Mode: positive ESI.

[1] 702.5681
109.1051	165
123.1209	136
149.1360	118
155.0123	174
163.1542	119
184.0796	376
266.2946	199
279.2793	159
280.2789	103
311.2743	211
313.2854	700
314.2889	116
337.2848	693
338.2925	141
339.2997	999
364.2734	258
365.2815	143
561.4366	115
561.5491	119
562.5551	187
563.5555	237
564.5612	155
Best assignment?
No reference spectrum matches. No confident formula. Mass differences fit C2H8NO4P to 561.5491. Low-mass fragments fit 163.1542 C6H19N4O+. RT = 12.4 min

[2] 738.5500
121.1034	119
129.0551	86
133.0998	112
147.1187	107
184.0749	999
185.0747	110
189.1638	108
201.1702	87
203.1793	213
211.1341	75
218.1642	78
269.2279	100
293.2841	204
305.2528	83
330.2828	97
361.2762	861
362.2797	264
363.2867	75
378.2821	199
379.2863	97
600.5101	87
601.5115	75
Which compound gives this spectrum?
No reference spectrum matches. No confident formula. RT = 12.8 min

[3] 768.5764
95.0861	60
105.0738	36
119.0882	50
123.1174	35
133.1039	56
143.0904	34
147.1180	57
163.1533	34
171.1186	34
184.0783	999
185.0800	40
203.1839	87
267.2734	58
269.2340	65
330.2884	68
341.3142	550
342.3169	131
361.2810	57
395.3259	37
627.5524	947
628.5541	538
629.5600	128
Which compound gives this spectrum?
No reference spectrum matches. No confident formula. Mass differences fit C2H8NO4P to 627.5524. Low-mass fragments fit 95.0861 C7H11+. RT = 12.8 min

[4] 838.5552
146.9807	162
184.0730	999 C5H15NO4P+
185.0764	68
567.3993	67
568.4023	49
637.4737	49
652.5381	45
653.4725	63
655.4880	177
656.4922	58
657.5036	84
691.3958	108
692.3959	40
750.4636	143 C41H69NO9P+
751.4650	67
776.5214	42
779.4779	110 C43H72O10P+
780.4827	87 C42H71NO10P+
781.4919	79 C43H74O10P+
834.5914	39
835.5942	44
838.5533	116 C46H81NO10P+ precursor
Identity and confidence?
Best ion formula, uncertain: C46H81NO10P+. Class: Glycerophospholipids. Estimated probability 0.78. RT = 10.3 min

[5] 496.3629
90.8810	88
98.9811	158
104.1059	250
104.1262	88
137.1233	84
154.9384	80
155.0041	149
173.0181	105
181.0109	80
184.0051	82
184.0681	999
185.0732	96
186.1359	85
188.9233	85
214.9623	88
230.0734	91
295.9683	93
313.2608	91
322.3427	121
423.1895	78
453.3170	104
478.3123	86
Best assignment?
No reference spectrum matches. No confident formula. Low-mass fragments fit 104.1059 C5H14NO+. Often a marker: 104.1059 (choline); isomers are possible. RT = 7.9 min

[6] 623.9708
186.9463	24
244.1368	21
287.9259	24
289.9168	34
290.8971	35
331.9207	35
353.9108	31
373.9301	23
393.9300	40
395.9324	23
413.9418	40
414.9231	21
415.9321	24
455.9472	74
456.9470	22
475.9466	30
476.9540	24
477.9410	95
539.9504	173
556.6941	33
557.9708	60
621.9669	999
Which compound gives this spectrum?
Reads as inorganic or metal-containing ion. Estimated probability 0.80. RT = 16.1 min

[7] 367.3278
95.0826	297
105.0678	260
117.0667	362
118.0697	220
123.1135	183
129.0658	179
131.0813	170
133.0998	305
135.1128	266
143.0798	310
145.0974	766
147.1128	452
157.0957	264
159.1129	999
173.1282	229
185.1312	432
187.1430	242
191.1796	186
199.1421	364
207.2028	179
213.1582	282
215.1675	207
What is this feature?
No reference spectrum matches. Tentative formulas, best first: C22H43N2O2+ 0.08. RT = 9.2 min

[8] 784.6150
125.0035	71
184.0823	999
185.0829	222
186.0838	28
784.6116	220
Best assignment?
Best ion formula, uncertain: C45H87NO7P+. RT = 12.4 min

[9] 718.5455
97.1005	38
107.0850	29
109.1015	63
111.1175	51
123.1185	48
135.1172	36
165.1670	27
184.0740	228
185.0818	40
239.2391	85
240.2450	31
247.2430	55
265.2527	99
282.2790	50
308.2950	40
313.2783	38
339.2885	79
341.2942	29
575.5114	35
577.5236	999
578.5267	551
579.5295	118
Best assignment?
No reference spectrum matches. No confident formula. Mass differences fit C2H8NO4P to 577.5236. Low-mass fragments fit 111.1175 C8H15+, 109.1015 C8H13+. RT = 12.8 min

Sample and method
Organism: Homo sapiens
Mass spectrometer: maXis
Study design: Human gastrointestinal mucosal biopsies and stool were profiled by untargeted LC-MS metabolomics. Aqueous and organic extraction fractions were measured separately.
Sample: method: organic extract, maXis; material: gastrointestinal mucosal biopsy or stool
Project: Human dataset
